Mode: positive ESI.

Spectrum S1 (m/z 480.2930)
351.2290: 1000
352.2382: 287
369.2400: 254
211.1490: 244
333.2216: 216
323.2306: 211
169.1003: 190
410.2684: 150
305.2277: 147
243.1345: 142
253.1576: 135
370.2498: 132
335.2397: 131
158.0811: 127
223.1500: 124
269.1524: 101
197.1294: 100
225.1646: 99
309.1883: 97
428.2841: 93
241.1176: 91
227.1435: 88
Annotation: Peaks explained: 369.2400 C24H33O3+, 351.2290 C24H31O2+, 333.2216 C24H29O+, 211.1490 C16H19+. Best ion formula, uncertain: C26H42NO7+. Confidence 0.69. RT = 245 s.
Candidates for C26H41NO7 [M+H]+, with the chance of each: CC(CCC(=O)NCC(=O)O)C1CCC2C3C(O)CC4CC(O)CCC4(C)C3C(O)C(=O)C12C (in silico) 8%; CC(C=CC(=O)NCC(=O)O)C1CCC2C3C(O)C(O)C4CC(O)CCC4(C)C3CC(O)C12C 5%; none of these 87%

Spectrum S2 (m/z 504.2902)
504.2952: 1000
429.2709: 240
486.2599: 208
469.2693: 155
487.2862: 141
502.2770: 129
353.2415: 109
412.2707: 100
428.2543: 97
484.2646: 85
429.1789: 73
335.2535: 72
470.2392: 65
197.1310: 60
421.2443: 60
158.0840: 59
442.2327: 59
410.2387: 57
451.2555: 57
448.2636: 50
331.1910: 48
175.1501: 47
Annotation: Best ion formula, uncertain: C26H43NNaO7+. This scan alone may not settle the call. Confidence 0.74. RT = 249 s

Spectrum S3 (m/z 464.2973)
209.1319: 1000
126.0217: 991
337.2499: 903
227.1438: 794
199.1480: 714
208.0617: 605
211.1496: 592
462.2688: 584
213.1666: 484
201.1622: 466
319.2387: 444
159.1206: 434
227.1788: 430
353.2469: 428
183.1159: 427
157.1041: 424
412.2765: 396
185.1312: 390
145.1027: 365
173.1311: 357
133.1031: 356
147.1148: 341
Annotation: The ion is C26H42NO6+. This scan alone may not settle the call. RT = 251 s

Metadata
Source given for the study: animalia
Acquired on: maXis
Preparation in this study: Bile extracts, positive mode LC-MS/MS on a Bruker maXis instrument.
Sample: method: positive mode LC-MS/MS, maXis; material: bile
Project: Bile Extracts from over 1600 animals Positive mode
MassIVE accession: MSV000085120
